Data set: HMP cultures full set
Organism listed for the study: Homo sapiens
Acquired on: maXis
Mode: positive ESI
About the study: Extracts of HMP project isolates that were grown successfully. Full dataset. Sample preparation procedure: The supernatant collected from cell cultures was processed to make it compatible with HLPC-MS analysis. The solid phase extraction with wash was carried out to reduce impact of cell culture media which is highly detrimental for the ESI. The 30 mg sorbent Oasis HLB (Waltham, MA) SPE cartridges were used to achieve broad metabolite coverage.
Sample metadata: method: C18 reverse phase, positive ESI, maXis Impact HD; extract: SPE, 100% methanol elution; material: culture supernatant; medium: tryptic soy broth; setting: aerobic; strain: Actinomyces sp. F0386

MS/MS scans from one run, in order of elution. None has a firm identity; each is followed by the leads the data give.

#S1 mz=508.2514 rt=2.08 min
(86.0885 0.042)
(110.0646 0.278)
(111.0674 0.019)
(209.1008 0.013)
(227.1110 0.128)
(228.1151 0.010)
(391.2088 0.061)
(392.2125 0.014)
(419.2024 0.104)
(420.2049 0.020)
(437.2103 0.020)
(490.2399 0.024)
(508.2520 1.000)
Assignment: Tentative composition C22H34N7O7+. A better scan would help confirm this.

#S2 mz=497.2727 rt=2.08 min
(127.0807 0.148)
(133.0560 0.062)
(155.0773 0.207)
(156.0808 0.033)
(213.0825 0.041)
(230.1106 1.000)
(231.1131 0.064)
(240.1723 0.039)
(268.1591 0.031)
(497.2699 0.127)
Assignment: [M+H]+ of C22H36N6O7; a weak lead is CCC(C)C(NC(=O)C1CCCN1C(=O)CN)C(=O)N1CCCC1C(=O)NC(CC(N)=O)C(=O)O or something close to it. Class: Polypeptides. (p = 0.52).
Chance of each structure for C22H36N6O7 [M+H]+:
- CCC(C)C(NC(=O)C1CCCN1C(=O)CN)C(=O)N1CCCC1C(=O)NC(CC(N)=O)C(=O)O, p=30%
- CC(C)CC(NC(=O)C1CCCN1C(=O)CN)C(=O)N1CCCC1C(=O)NC(CC(N)=O)C(=O)O (in silico), p=10%
- none of these, p=60%

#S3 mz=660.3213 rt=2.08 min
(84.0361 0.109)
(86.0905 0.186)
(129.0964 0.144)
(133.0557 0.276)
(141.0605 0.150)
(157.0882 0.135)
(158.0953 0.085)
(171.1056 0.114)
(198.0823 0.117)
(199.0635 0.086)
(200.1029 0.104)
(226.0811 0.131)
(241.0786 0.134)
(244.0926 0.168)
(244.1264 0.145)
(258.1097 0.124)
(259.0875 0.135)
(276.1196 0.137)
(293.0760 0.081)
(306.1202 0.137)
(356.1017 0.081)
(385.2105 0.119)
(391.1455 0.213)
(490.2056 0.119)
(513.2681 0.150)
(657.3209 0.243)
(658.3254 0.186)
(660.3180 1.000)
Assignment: Ion C27H46N7O12+, likely [M+H]+ of C27H45N7O12; structure open. Class: Polypeptides. A better scan would help confirm this. (p = 0.90)

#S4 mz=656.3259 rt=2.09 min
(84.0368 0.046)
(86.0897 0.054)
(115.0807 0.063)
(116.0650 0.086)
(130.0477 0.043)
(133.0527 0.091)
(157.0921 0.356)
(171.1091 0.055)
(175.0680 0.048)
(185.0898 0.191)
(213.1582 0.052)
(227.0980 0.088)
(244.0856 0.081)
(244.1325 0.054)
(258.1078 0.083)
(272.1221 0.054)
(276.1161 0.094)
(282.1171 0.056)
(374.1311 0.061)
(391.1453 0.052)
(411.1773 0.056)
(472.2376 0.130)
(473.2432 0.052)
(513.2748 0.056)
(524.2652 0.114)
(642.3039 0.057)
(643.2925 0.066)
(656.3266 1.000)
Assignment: Ion C28H46N7O11+, likely [M+H]+ of C28H45N7O11; structure open. A better scan would help confirm this. (p = 0.73).
Chance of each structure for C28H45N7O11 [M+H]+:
- CCC(C)C(NC(=O)C(CCC(=O)O)NC(=O)C1CCCN1C(=O)C1CCCN1C(=O)C(N)CO)C(=O)NC(CC(N)=O)C(=O)O, p=13%
- none of these, p=87%

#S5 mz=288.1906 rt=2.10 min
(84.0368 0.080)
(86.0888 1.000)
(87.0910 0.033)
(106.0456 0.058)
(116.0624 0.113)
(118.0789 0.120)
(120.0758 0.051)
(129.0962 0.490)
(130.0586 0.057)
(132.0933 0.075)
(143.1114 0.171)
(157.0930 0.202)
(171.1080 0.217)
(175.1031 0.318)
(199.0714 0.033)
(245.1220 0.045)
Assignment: Tentative composition C13H26N3O4+. A better scan would help confirm this. Some main peaks are unassigned, so the spectrum may be mixed.

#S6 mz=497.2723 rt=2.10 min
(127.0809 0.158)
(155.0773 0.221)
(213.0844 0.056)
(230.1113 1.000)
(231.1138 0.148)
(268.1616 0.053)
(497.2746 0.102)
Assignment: [M+H]+ of C22H36N6O7; a weak lead is CCC(C)C(NC(=O)C1CCCN1C(=O)CN)C(=O)N1CCCC1C(=O)NC(CC(N)=O)C(=O)O or something close to it. Class: Polypeptides. (p = 0.52).
Chance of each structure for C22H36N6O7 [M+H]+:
- CCC(C)C(NC(=O)C1CCCN1C(=O)CN)C(=O)N1CCCC1C(=O)NC(CC(N)=O)C(=O)O, p=30%
- CC(C)CC(NC(=O)C1CCCN1C(=O)CN)C(=O)N1CCCC1C(=O)NC(CC(N)=O)C(=O)O (in silico), p=10%
- none of these, p=60%

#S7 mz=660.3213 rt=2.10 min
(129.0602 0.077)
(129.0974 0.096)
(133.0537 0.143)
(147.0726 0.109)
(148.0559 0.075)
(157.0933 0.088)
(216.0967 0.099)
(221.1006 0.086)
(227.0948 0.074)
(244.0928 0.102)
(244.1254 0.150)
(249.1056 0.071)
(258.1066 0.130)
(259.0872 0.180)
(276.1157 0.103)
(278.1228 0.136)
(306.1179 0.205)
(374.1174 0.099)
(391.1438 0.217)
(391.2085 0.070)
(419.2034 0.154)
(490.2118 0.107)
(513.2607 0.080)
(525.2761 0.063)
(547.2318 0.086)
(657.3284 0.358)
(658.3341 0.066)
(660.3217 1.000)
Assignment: Ion C27H46N7O12+, likely [M+H]+ of C27H45N7O12; structure open. Class: Polypeptides. A better scan would help confirm this. (p = 0.90)

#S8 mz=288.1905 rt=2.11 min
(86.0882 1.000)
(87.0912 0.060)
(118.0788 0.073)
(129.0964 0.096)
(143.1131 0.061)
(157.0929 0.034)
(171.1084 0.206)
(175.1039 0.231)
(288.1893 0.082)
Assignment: Tentative composition C13H26N3O4+. A better scan would help confirm this. Some main peaks are unassigned, so the spectrum may be mixed.

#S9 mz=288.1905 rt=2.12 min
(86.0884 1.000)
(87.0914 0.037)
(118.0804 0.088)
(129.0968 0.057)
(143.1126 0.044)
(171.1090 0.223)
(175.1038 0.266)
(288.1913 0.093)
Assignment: Tentative composition C13H26N3O4+. A better scan would help confirm this. Some main peaks are unassigned, so the spectrum may be mixed.

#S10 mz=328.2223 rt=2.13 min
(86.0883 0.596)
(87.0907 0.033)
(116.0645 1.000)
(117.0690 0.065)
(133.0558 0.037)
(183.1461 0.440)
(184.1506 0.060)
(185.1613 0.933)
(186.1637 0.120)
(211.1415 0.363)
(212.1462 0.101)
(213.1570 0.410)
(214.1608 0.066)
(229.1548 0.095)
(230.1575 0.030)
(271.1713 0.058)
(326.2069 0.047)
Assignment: Composition C16H30N3O4+; not identified further. A better scan would help confirm this. Some main peaks are unassigned, so the spectrum may be mixed.

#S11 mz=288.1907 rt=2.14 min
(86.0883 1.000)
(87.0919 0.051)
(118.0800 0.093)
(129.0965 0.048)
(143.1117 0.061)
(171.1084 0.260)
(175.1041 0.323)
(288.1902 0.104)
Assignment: Tentative composition C13H26N3O4+. A better scan would help confirm this. Some main peaks are unassigned, so the spectrum may be mixed.

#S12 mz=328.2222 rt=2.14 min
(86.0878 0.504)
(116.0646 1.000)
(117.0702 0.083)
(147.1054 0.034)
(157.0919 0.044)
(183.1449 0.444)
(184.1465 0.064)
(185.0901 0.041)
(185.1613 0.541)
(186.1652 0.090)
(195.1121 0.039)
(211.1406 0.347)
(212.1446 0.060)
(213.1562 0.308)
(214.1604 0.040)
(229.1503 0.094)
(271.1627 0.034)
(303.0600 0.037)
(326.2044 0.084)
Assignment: Composition C16H30N3O4+; not identified further. A better scan would help confirm this. Some main peaks are unassigned, so the spectrum may be mixed.

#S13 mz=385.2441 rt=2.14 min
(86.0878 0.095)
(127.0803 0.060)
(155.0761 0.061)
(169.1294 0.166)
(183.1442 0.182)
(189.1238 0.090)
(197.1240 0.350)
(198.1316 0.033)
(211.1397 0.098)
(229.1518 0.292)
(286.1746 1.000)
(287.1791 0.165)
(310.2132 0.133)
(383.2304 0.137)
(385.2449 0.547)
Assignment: Neutral losses: C2H5NO2 to 310.2132. Main product ions: 286.1746 C13H24N3O4+, 211.1397 C6H19N4O4+, 197.1240 C5H17N4O4+, 189.1238 C8H17N2O3+. Ion C18H33N4O5+, likely [M+H]+ of C18H32N4O5; structure open. (p = 0.83)

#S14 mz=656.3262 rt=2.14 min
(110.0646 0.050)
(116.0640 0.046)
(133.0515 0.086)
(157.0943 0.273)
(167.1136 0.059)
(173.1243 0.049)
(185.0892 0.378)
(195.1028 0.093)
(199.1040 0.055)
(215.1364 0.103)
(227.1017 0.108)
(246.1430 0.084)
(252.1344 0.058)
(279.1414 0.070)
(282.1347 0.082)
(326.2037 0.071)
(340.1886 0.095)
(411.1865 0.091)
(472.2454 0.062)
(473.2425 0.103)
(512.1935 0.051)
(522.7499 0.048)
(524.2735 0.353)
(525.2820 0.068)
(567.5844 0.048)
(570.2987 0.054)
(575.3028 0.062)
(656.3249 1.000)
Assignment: Tentative composition C28H46N7O11+. (p = 0.54).
Chance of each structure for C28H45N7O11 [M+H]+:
- CCC(C)C(NC(=O)C(CCC(=O)O)NC(=O)C1CCCN1C(=O)C1CCCN1C(=O)C(N)CO)C(=O)NC(CC(N)=O)C(=O)O, p=20%
- none of these, p=80%

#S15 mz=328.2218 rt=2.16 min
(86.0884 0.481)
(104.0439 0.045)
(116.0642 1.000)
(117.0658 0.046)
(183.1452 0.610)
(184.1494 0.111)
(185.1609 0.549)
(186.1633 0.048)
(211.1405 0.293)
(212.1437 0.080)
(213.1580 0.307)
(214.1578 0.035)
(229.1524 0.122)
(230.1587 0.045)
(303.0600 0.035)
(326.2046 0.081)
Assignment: Composition C16H30N3O4+; not identified further. A better scan would help confirm this. Some main peaks are unassigned, so the spectrum may be mixed.
